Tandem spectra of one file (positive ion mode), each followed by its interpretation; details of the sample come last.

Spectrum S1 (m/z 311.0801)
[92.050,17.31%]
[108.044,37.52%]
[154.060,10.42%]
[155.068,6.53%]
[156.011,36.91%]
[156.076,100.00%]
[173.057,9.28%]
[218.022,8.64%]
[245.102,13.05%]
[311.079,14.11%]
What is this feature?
Likely Sulfadimethoxine, COc1cc(NS(=O)(=O)c2ccc(N)cc2)nc(OC)n1 (C12H14N4O4S, [M+H]+). Confidence 0.79. Eluted at 3.9 min.
Possible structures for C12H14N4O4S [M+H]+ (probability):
- Sulfadimethoxine, COc1cc(NS(=O)(=O)c2ccc(N)cc2)nc(OC)n1: 79%
- sulphamoprine, COc1cc(OC)nc(NS(=O)(=O)c2ccc(N)cc2)n1: 9%
- Sulfadoxine, COc1ncnc(NS(=O)(=O)c2ccc(N)cc2)c1OC: 5%
- not listed: 7%
Peaks:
- 92.050 C6H6N+
- 108.044 C6H6NO+
- 154.060 C6H8N3O2+
- 156.011 C6H6NO2S+
- 156.076 C6H10N3O2+
- 218.022 C6H8N3O4S+ (C6H7N lost)
- 245.102 C12H13N4O2+ (H2O2S lost)
- 311.079 C12H15N4O4S+ (precursor)

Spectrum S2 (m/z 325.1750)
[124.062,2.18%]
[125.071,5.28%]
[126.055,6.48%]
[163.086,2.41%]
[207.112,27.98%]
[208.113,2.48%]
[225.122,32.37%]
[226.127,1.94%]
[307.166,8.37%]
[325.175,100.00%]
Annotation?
Best ion formula, uncertain: C16H25N2O5+. The call may need more than this one scan. Confidence 0.63. Eluted at 2.8 min.
Peaks:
- 125.071 C6H9N2O+
- 126.055 C6H8NO2+
- 163.086 C9H11N2O+
- 207.112 C11H15N2O2+
- 225.122 C11H17N2O3+
- 307.166 C16H23N2O4+ (H2O lost)
- 325.175 C16H25N2O5+ (precursor)

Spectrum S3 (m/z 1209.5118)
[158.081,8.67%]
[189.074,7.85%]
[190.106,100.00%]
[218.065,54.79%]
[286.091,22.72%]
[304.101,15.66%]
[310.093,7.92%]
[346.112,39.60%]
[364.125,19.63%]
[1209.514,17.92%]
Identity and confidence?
Fragments with one fitting formula: 158.081 C7H12NO3+. Eluted at 3.3 min.

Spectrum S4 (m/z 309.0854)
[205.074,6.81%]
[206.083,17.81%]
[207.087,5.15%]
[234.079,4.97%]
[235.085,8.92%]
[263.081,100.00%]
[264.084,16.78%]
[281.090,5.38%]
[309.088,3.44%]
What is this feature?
Likely Flazin, O=C(O)c1cc2c([nH]c3ccccc32)c(-c2ccc(CO)o2)n1 (C17H12N2O4, [M+H]+). Confidence 0.81. Eluted at 4.1 min.
Possible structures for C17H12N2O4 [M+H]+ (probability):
- Flazin, O=C(O)c1cc2c([nH]c3ccccc32)c(-c2ccc(CO)o2)n1: 81%
- not listed: 19%
Peaks:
- 205.074 C14H9N2+
- 206.083 C14H10N2+•
- 235.085 C15H11N2O+ (C2H2O3 lost)
- 263.081 C16H11N2O2+ (CH2O2 lost)
- 281.090 C16H13N2O3+ (CO lost)
- 309.088 C17H13N2O4+ (precursor)

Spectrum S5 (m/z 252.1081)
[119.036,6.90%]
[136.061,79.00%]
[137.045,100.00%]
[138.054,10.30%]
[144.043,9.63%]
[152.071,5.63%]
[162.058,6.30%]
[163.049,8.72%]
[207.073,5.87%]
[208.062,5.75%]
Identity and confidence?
[M+H]+ of C10H13N5O3; best candidate, uncertain: Deoxyadenosine, Nc1ncnc2c1ncn2C1CC(O)C(CO)O1. Confidence 0.57. Eluted at 0.4 min.
Possible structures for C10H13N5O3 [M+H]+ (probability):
- Deoxyadenosine, Nc1ncnc2c1ncn2C1CC(O)C(CO)O1: 57%
- 5'-deoxyadenosine, CC1OC(n2cnc3c(N)ncnc32)C(O)C1O: 4%
- cordycepin, Nc1ncnc2c1ncn2C1OC(CO)CC1O: 4%
- not listed: 35%
Peaks:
- 119.036 C5H3N4+
- 136.061 C5H6N5+
- 137.045 C5H5N4O+
- 152.071 C8H10NO2+

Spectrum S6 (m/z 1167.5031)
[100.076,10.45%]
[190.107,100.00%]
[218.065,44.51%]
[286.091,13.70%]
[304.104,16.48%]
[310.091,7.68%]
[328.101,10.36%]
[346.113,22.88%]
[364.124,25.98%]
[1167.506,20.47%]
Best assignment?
Fragments with one fitting formula: 100.076 C5H10NO+. Eluted at 2.9 min.

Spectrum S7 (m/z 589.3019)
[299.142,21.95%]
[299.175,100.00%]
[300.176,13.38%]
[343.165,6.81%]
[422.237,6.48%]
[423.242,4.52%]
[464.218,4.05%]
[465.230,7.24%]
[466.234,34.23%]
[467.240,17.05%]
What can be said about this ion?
C33H41N4O6+; most likely C33H40N4O6 as [M+H]+. No structure assigned. A better scan would help confirm this. Confidence 0.74. Eluted at 4.3 min.
Possible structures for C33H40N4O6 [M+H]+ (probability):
- C=CC1=C(C)C(CC2=NC(=Cc3[nH]c(CC4NC(=O)C(C)=C4CC)c(C)c3CCC(=O)O)C(CCC(=O)O)=C2C)NC1=O: 42%
- not listed: 58%
Peaks:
- 299.142 C22H19O+
- 299.175 C18H23N2O2+
- 343.165 C19H23N2O4+
- 423.242 C29H31N2O+
- 464.218 C26H30N3O5+

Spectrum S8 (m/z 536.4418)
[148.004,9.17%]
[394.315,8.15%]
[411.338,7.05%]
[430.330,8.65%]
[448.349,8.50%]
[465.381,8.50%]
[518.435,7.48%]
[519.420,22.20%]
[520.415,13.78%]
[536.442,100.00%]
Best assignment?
C31H58N3O4+; most likely C31H57N3O4 as [M+H]+. No structure assigned. Eluted at 4.0 min.

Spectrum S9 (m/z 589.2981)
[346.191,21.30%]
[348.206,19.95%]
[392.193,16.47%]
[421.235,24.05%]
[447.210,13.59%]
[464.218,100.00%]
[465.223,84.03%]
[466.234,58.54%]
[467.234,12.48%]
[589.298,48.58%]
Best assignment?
C33H41N4O6+; most likely C33H40N4O6 as [M+H]+. No structure assigned. Confidence 0.86. Eluted at 4.6 min.
Possible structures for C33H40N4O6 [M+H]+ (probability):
- CC=C1C(=CC2=NC(=Cc3[nH]c(CC4NC(=O)C(CC)=C4C)c(C)c3CCC(=O)O)C(CCC(=O)O)=C2C)NC(=O)C1C (in silico): 13%
- not listed: 87%
Peaks:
- 346.191 C22H24N3O+
- 348.206 C22H26N3O+
- 392.193 C20H28N2O6+•
- 465.223 C28H33O6+
- 467.234 C30H31N2O3+
- 589.298 C33H41N4O6+ (precursor)

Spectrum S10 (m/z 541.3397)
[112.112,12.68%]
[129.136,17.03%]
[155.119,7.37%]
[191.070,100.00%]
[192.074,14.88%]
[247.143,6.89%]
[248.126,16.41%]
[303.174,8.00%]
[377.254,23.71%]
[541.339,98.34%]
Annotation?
C30H45N4O5+; most likely C30H44N4O5 as [M+H]+. No structure assigned. Confidence 0.88. Eluted at 2.9 min.
Peaks:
- 112.112 C7H14N+
- 191.070 C11H11O3+
- 247.143 C14H19N2O2+
- 303.174 C22H23O+
- 377.254 C20H33N4O3+
- 541.339 C30H45N4O5+ (precursor)

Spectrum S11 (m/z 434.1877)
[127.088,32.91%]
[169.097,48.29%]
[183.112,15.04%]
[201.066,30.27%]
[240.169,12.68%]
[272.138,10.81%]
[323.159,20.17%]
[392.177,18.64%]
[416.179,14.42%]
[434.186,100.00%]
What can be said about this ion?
C17H32N5O4S2+; most likely C17H31N5O4S2 as [M+H]+. No structure assigned. A better scan would help confirm this. Confidence 0.81. Eluted at 0.4 min.
Peaks:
- 169.097 C8H13N2O2+
- 183.112 C9H15N2O2+
- 201.066 C11H9N2O2+
- 240.169 C12H22N3O2+
- 392.177 C15H30N5O3S2+ (C2H2O lost)
- 416.179 C17H30N5O3S2+ (H2O lost)
- 434.186 C17H32N5O4S2+ (precursor)

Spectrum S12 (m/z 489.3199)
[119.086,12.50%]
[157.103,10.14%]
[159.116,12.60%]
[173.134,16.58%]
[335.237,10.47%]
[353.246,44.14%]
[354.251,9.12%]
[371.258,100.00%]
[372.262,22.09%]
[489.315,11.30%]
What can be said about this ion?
C29H45O6+; most likely C29H44O6 as [M+H]+. No structure assigned. A better scan would help confirm this. Confidence 0.71. Eluted at 4.5 min.
Possible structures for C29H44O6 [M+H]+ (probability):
- CC1(C)CCC2(C(=O)O)CCC3=C(CCC4C3(C)CCC3C4(C)CC(O)C(O)C3(C)C(=O)O)C2C1: 23%
- not listed: 77%
Peaks:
- 119.086 C9H11+
- 159.116 C12H15+
- 353.246 C24H33O2+
- 371.258 C24H35O3+
- 489.315 C29H45O6+ (precursor)

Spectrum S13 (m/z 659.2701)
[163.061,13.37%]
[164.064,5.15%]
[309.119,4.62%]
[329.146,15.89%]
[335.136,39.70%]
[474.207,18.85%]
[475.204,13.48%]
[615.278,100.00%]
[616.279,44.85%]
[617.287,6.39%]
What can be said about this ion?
C33H40N4NaO9+; most likely C33H40N4O9 as [M+Na]+. No structure assigned. This ion alone may not settle the call. Confidence 0.87. Eluted at 3.5 min.
Peaks:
- 163.061 C7H7N4O+
- 615.278 C32H40N4NaO7+ (CO2 lost)

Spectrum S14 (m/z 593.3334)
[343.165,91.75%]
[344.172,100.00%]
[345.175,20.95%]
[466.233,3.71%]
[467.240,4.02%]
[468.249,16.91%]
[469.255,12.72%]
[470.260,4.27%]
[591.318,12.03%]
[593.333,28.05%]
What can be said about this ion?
C33H45N4O6+; most likely C33H44N4O6 as [M+H]+. No structure assigned. Confidence 0.88. Eluted at 4.1 min.
Possible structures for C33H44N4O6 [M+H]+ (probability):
- CCC1=C(C)C(=O)NC1CC1=NC(=Cc2[nH]c(CC3NC(=O)C(CC)C3C)c(C)c2CCC(=O)O)C(CCC(=O)O)=C1C (in silico): 12%
- CCC=C(C)C(Cc1[nH]c(C=C2N=C(CC3NC(=O)C(C)=C3CC)C(C)=C2CCC(=O)O)c(CCC(=O)O)c1C)NC=O: 4%
- not listed: 84%
Peaks:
- 343.165 C19H23N2O4+
- 344.172 C19H24N2O4+•
- 467.240 C28H35O6+
- 468.249 C26H34N3O5+
- 469.255 C28H37O6+
- 593.333 C33H45N4O6+ (precursor)

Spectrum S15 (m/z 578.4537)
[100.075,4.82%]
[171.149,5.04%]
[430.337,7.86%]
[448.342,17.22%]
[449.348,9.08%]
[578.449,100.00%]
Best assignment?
[M+H]+ of C33H59N3O5; a weak lead is N-acetyl-spermidine-CA, CC(=O)NCCCCNCCCNC(=O)CCC(C)C1CCC2C3C(O)CC4CC(O)CCC4(C)C3CC(O)C12C or something close to it. Confidence 0.64. Eluted at 4.0 min.
Possible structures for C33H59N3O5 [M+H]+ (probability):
- N-acetyl-spermidine-CA, CC(=O)NCCCCNCCCNC(=O)CCC(C)C1CCC2C3C(O)CC4CC(O)CCC4(C)C3CC(O)C12C: 35%
- CC(=O)NCCCCNCCCNC(=O)CCC(C)C1CCC2C3C(O)C(O)C4CC(O)CCC4(C)C3CCC12C: 10%
- not listed: 55%
Peaks:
- 100.075 C5H10NO+
- 171.149 C9H19N2O+
- 448.342 C27H46NO4+
- 449.348 C27H47NO4+•
- 578.449 C33H60N3O5+ (precursor)

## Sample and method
Sample origin: Mus musculus
Acquired on: maXis
Latitude and longitude as deposited: 34.15 N, 118.14 W
Method: C18 UHPLC maXis positive
Material: fecal pellet
Genotype: ChAT-Cre
Time: pre-injection day 1
Treatment: control (no stimulation)
Extract: 50% methanol
Data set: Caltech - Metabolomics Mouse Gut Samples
Keywords: mouse, fecal, cecum
